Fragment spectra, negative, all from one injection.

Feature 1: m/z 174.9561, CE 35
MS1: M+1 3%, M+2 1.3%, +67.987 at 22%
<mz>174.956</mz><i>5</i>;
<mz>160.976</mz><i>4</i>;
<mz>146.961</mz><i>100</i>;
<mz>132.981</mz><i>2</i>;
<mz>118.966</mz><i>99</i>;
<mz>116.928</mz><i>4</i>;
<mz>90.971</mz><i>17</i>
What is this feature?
Likely calcium adduct ion: CaC3H3O6-. Confidence 0.89. RT 504 s.

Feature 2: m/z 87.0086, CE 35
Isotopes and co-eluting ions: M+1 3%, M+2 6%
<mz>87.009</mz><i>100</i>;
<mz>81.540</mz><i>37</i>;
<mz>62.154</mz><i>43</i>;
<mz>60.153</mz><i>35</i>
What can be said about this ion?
Composition C3H3O3-; not identified further. May be an in-source fragment. Some main peaks are unassigned, so the spectrum may be mixed. RT 504 s.

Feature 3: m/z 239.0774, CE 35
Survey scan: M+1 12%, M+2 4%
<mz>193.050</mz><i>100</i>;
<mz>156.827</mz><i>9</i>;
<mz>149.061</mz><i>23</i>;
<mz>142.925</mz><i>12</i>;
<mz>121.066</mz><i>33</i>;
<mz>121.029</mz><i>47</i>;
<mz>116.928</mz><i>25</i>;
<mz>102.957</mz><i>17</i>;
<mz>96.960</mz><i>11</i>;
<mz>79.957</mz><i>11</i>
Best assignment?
Ion formula probably C8H15O8-. A better scan would help confirm this. Some main peaks are unassigned, so the spectrum may be mixed. RT 505 s.

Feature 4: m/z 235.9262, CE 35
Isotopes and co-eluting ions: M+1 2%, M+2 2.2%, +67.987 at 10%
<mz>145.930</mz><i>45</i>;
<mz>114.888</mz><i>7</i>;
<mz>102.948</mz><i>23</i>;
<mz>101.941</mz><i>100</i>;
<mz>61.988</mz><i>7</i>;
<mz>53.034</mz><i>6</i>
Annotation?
Reads as inorganic or metal-containing ion. Confidence 0.80. RT 506 s.

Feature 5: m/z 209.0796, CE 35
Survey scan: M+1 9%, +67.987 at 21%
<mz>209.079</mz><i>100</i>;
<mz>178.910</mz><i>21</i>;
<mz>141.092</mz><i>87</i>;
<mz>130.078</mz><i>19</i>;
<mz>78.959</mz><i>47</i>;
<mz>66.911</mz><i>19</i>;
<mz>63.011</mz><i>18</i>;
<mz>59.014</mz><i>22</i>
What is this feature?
Composition C9H14NaO4-; not identified further. Another ion of the same compound would help confirm this. RT 506 s.

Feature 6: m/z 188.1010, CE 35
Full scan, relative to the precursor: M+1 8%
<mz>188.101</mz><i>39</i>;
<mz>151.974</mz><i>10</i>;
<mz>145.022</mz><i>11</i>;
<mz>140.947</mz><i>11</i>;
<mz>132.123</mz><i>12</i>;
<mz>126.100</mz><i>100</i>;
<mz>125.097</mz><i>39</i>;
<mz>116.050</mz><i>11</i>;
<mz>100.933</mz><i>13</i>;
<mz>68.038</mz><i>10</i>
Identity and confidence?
Composition C9H15O4-; not identified further. The selected precursor is its M+1 isotope peak. RT 506 s.

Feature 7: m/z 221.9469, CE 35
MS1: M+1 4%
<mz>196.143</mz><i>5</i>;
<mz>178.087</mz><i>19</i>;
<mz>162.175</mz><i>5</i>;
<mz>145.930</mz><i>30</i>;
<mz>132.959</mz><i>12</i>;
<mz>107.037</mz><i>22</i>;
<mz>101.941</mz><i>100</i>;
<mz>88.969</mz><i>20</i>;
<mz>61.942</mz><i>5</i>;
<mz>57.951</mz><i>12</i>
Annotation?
Reads as inorganic or metal-containing ion. Confidence 0.80. RT 507 s.

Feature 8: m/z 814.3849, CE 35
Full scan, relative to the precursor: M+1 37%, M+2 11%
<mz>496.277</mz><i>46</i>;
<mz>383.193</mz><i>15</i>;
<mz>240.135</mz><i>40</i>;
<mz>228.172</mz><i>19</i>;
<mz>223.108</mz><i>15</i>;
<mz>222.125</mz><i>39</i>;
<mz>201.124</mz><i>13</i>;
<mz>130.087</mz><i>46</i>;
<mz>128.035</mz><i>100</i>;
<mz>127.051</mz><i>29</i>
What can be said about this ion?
Unknown. RT 508 s.

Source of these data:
Organism or sample type: Homo sapiens
MS platform: Thermo Fusion Tribrid Orbitrap
Study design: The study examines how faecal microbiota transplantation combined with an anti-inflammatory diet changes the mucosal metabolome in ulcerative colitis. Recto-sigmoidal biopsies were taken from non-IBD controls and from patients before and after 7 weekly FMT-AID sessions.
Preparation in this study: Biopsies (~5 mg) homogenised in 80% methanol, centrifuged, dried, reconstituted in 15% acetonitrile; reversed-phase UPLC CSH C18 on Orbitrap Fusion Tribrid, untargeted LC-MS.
This injection: material: colon biopsy; clinical group: ulcerative colitis; treatment: before FMT-AID; chromatography: Reversed phase; ACQUITY UPLC CSH C18 (100 x 1 mm, 1.7 um)
Study: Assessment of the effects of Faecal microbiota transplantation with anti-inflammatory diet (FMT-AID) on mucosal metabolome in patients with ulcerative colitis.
